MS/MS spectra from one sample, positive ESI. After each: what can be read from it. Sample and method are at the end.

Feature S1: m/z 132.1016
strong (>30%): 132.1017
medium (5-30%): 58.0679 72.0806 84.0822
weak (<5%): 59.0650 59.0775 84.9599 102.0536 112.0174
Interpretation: The ion is C6H14NO2+. This scan alone may not settle the call. tR 0.2 min.

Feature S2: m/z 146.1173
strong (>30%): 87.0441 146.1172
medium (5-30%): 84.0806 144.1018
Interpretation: Tentatively Acetylcholine, CC(=O)OCC[N+](C)(C)C (C7H16NO2, [M]+). tR 0.3 min.
Assigned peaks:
- 84.0806 = C5H10N+ (C2H6O2 lost)
- 87.0441 = C4H7O2+ (C3H9N lost)
- 146.1172 = precursor
Candidates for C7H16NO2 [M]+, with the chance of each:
- Acetylcholine, CC(=O)OCC[N+](C)(C)C (0.57)
- Deoxycarnitine, C[N+](C)(C)CCCC(=O)O (0.09)
- something else (0.34)

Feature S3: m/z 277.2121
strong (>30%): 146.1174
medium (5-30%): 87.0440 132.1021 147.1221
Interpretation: Ranked ion formulas (unconfirmed): C13H29N2O4+ (72% of fragment height). Assuming C13H29N2O4+: fragment formulas: 146.1174 C7H16NO2+, 132.1021 C6H14NO2+, 87.0440 C4H7O2+. tR 0.3 min.

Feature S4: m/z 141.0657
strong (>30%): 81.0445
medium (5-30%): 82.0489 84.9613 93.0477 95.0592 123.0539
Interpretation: Ion C6H9N2O2+, likely [M+H]+ of C6H8N2O2; structure open. This scan alone may not settle the call. tR 0.3 min.
Assigned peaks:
- 81.0445 = C4H5N2+ (C2H4O2 lost)
Candidates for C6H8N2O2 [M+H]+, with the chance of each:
- imidazole propionate, O=C(O)CCc1c[nH]cn1 (0.32)
- 1-hydroxy-3-(1H-imidazol-4-yl)propan-2-one, O=C(CO)Cc1c[nH]cn1 (0.03)
- something else (0.65)

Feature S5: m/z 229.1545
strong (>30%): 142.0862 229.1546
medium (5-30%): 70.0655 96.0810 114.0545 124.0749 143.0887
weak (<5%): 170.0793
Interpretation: Tentatively Tmap, CC(C(=O)N1CCCC1C(=O)[O-])[N+](C)(C)C (C11H21N2O3, [M]+). tR 0.4 min.
Assigned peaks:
- 70.0655 = C4H8N+
- 96.0810 = C6H10N+
- 114.0545 = C5H8NO2+
- 124.0749 = C7H10NO+
- 142.0862 = C7H12NO2+ (C4H9NO lost)
- 229.1546 = precursor
Candidates, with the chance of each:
- Tmap, CC(C(=O)N1CCCC1C(=O)[O-])[N+](C)(C)C as [M]+ (0.68)
- C[N+](C)(C)CCC(=O)N1CCCC1C(=O)O as [M]+ (in silico) (0.03)
- something else (0.29)

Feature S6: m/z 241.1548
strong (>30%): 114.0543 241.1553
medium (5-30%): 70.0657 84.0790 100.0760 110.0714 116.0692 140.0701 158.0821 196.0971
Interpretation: Tentative composition C12H21N2O3+. This scan alone may not settle the call. tR 0.4 min.
Assigned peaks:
- 70.0657 = C4H8N+
- 100.0760 = C5H10NO+
- 114.0543 = C5H8NO2+
- 140.0701 = C7H10NO2+
- 196.0971 = C10H14NO3+ (C2H7N lost)
- 241.1553 = precursor

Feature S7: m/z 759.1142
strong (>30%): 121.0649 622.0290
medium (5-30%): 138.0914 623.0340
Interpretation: Small ions: 138.0914 C8H12NO+, 121.0649 C8H9O+. tR 0.6 min.

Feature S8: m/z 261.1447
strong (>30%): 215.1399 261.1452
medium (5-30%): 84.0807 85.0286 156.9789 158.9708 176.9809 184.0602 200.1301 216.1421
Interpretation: The ion is C11H21N2O5+. This scan alone may not settle the call. tR 0.6 min.

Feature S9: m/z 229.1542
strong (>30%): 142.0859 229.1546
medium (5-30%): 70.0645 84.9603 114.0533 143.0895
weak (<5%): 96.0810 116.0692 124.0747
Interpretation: Tentatively Tmap, CC(C(=O)N1CCCC1C(=O)[O-])[N+](C)(C)C (C11H21N2O3, [M]+). tR 0.9 min.
Assigned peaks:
- 70.0645 = C4H8N+
- 96.0810 = C6H10N+
- 124.0747 = C7H10NO+
- 142.0859 = C7H12NO2+ (C4H9NO lost)
- 229.1546 = precursor
Candidates, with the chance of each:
- Tmap, CC(C(=O)N1CCCC1C(=O)[O-])[N+](C)(C)C as [M]+ (0.67)
- C[N+](C)(C)CCC(=O)N1CCCC1C(=O)O as [M]+ (in silico) (0.03)
- something else (0.30)

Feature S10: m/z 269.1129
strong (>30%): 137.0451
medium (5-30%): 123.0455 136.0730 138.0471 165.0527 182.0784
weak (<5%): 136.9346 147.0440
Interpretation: [M+H]+ of C12H16N2O5; a weak lead is Ser-Tyr, NC(CO)C(=O)NC(Cc1ccc(O)cc1)C(=O)O or something close to it. Class: Carboxylic acids and derivatives. This scan alone may not settle the call. tR 0.9 min.
Assigned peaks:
- 137.0451 = C4H9O5+
- 147.0440 = C9H7O2+
Candidates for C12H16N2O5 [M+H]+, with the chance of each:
- Ser-Tyr, NC(CO)C(=O)NC(Cc1ccc(O)cc1)C(=O)O (0.63)
- something else (0.37)

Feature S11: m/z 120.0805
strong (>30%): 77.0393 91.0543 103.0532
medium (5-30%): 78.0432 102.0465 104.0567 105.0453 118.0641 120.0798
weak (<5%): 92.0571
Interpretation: The ion is C8H10N+. This scan alone may not settle the call. tR 1.1 min.
Assigned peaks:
- 77.0393 = C6H5+ (C2H5N lost)
- 91.0543 = C7H7+ (CH3N lost)
- 102.0465 = C8H6+•
- 103.0532 = C8H7+ (NH3 lost)
- 120.0798 = precursor

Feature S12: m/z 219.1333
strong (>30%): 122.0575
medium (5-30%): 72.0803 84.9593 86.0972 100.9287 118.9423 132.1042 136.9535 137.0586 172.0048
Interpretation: Tentative composition C9H19N2O4+. This scan alone may not settle the call. tR 1.1 min.
Assigned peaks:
- 72.0803 = C4H10N+
- 86.0972 = C5H12N+
- 137.0586 = C8H9O2+ (CH10N2O2 lost)

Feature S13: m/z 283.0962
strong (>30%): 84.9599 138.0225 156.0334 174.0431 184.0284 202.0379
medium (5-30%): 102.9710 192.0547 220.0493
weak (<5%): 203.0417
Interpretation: Probably not a sample metabolite as such: calcium adduct ion, CaC11H19N2O4+. tR 1.3 min.

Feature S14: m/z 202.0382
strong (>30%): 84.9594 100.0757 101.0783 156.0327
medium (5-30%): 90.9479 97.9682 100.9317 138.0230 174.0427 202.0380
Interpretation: Precursor loses CH2O2 to 156.0327, CH2O2 + H2O to 138.0230. tR 1.4 min.

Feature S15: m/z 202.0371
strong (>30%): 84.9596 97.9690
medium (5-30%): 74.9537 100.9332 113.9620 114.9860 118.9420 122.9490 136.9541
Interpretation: Likely inorganic or metal-containing ion. tR 2.1 min.

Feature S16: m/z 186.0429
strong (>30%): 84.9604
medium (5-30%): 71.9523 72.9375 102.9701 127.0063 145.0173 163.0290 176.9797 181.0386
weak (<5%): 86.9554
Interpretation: Probably not a sample metabolite as such: calcium adduct ion, CaC6H12NO3+. tR 2.4 min.

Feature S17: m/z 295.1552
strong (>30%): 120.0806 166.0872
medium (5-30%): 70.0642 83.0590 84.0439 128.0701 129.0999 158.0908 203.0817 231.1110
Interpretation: Tentative composition C17H19N4O+. tR 2.8 min.
Assigned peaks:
- 70.0642 = C4H8N+
- 84.0439 = C4H6NO+
- 120.0806 = C8H10N+

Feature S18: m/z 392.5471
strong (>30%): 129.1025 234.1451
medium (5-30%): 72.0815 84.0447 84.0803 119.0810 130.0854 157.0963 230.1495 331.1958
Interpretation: Small ions: 129.1025 C6H13N2O+, 119.0810 C4H11N2O2+, 84.0803 C5H10N+, 84.0447 C4H6NO+. tR 2.8 min.

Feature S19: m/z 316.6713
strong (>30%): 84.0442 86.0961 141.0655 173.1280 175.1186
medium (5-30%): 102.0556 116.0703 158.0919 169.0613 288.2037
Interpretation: Small ions: 116.0703 C5H10NO2+, 86.0961 C5H12N+, 84.0442 C4H6NO+. tR 2.9 min.

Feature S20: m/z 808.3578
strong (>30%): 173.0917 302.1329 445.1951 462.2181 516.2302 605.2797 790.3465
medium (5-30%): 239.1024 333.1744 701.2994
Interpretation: [M+H]+ of C32H53N7O17; a weak lead is CC(=O)NC1C(O)OC(CO)C(O)C1OC(C)C(=O)NC(C)C(=O)NC(CCC(=O)NC(CCCC(N)C(=O)O)C(=O)NC(C)C(=O)NC(C)C(=O)O)C(=O)O or something close to it. Class: Polypeptides. tR 2.9 min.
Assigned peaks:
- 173.0917 = C7H13N2O3+
- 239.1024 = C11H15N2O4+
- 302.1329 = C10H18N6O5+•
- 333.1744 = C11H23N7O5+•
- 516.2302 = C21H34N5O10+
- 701.2994 = C29H45N6O14+
- 790.3465 = C32H52N7O16+ (H2O lost)
Candidates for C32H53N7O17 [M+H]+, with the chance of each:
- CC(=O)NC1C(O)OC(CO)C(O)C1OC(C)C(=O)NC(C)C(=O)NC(CCC(=O)NC(CCCC(N)C(=O)O)C(=O)NC(C)C(=O)NC(C)C(=O)O)C(=O)O (0.63)
- something else (0.37)

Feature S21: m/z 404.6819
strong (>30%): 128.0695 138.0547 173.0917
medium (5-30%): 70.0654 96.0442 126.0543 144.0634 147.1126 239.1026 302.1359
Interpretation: Small ions: 173.0917 C7H13N2O3+, 147.1126 C6H15N2O2+, 138.0547 C7H8NO2+, 96.0442 C5H6NO+, 70.0654 C4H8N+. tR 2.9 min.

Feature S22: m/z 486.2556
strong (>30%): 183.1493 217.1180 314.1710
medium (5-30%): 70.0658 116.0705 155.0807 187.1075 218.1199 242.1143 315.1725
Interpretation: Small ions: 116.0705 C5H10NO2+. tR 2.9 min.

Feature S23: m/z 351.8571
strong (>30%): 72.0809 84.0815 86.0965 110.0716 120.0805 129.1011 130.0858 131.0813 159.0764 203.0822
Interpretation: Small ions: 131.0813 C5H11N2O2+, 130.0858 C6H12NO2+, 120.0805 C8H10N+, 86.0965 C5H12N+, 72.0809 C4H10N+. tR 2.9 min.

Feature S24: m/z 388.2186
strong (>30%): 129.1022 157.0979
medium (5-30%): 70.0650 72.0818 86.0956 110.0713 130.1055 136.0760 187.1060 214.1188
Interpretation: Ion C16H30N5O6+, likely [M+H]+ of C16H29N5O6; structure open. tR 3.0 min.
Assigned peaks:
- 70.0650 = C4H8N+
- 86.0956 = C5H12N+
- 110.0713 = C5H8N3+
- 129.1022 = C6H13N2O+
- 136.0760 = C8H10NO+
- 157.0979 = C7H13N2O2+
- 214.1188 = C9H16N3O3+

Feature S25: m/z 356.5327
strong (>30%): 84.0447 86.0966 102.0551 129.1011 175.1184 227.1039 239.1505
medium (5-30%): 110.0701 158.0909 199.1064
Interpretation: Small ions: 102.0551 C4H8NO2+, 86.0966 C5H12N+, 84.0447 C4H6NO+. tR 3.0 min.

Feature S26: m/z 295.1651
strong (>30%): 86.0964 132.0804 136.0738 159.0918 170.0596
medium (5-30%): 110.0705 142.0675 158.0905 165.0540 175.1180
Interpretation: Ion C15H23N2O4+, likely [M+H]+ of C15H22N2O4; structure open. Class: Carboxylic acids and derivatives. tR 3.0 min.
Assigned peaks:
- 86.0964 = C5H12N+
- 132.0804 = C9H10N+
- 159.0918 = C10H11N2+
- 165.0540 = C9H9O3+
Candidates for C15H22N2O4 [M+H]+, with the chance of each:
- H-Leu-Tyr-OH, CC(C)CC(N)C(=O)NC(Cc1ccc(O)cc1)C(=O)O (0.14)
- something else (0.86)

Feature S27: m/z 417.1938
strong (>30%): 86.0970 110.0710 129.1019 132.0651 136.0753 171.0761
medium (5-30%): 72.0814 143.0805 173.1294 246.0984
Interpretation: Small ions: 171.0761 C7H11N2O3+, 136.0753 C8H10NO+, 132.0651 C5H10NO3+, 129.1019 C6H13N2O+, 110.0710 C5H8N3+. tR 3.0 min.

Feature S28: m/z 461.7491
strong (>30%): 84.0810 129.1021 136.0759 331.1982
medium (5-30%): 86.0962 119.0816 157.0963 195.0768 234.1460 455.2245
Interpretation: Small ions: 136.0759 C8H10NO+, 129.1021 C6H13N2O+, 119.0816 C4H11N2O2+, 86.0962 C5H12N+, 84.0810 C5H10N+. tR 3.1 min.

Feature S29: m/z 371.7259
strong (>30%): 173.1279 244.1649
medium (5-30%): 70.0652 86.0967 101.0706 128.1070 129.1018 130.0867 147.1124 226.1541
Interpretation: Small ions: 147.1124 C6H15N2O2+, 130.0867 C6H12NO2+, 129.1018 C6H13N2O+, 128.1070 C7H14NO+, 101.0706 C4H9N2O+, 86.0967 C5H12N+, 70.0652 C4H8N+. tR 3.1 min.

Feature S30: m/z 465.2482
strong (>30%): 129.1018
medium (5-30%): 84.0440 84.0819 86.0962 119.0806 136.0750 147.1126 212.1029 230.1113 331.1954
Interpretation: Small ions: 147.1126 C6H15N2O2+, 129.1018 C6H13N2O+, 86.0962 C5H12N+, 84.0440 C4H6NO+. tR 3.1 min.

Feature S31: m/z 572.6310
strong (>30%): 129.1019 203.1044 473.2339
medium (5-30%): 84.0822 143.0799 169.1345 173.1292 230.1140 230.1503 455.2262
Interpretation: Small ions: 129.1019 C6H13N2O+. tR 3.2 min.

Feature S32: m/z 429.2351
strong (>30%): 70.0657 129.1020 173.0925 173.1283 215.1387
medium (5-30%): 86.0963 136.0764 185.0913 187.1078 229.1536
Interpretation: Ion C19H33N4O7+, likely [M+H]+ of C19H32N4O7; structure open. This scan alone may not settle the call. tR 3.2 min.
Assigned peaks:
- 70.0657 = C4H8N+
- 86.0963 = C5H12N+
- 129.1020 = C6H13N2O+
- 136.0764 = C8H10NO+
- 173.0925 = C7H13N2O3+
- 173.1283 = C8H17N2O2+
- 185.0913 = C8H13N2O3+
- 187.1078 = C8H15N2O3+
- 215.1387 = C10H19N2O3+
- 229.1536 = C11H21N2O3+
Candidates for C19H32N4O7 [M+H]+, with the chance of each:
- CC(C)C(N)C(=O)NC(CC(=O)O)C(=O)N1CCCC1C(=O)NC(C(=O)O)C(C)C (in silico) (0.16)
- something else (0.84)

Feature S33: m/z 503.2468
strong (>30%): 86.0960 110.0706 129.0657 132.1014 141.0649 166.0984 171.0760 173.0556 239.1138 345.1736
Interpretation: Small ions: 173.0556 C6H9N2O4+, 171.0760 C7H11N2O3+, 132.1014 C6H14NO2+, 129.0657 C5H9N2O2+, 110.0706 C5H8N3+, 86.0960 C5H12N+. tR 3.2 min.

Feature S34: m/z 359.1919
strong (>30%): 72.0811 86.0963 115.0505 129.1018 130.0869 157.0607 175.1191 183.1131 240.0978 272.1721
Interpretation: Tentative composition C15H27N4O6+. This scan alone may not settle the call. tR 3.2 min.
Assigned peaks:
- 72.0811 = C4H10N+
- 86.0963 = C5H12N+
- 115.0505 = C4H7N2O2+
- 129.1018 = C6H13N2O+
- 130.0869 = C6H12NO2+
- 157.0607 = C6H9N2O3+
- 175.1191 = C6H15N4O2+
- 183.1131 = C9H15N2O2+
- 240.0978 = C10H14N3O4+

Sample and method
Organism or sample type: Acinonyx jubatus
Mass spectrometer: maXis
Study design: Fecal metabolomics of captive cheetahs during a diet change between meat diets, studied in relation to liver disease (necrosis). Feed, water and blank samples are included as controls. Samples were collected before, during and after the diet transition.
Run details: treatment: diet change to new meat diet; material: feces; time: DAY 1; method: C18 positive ESI maXis; health: healthy
Project: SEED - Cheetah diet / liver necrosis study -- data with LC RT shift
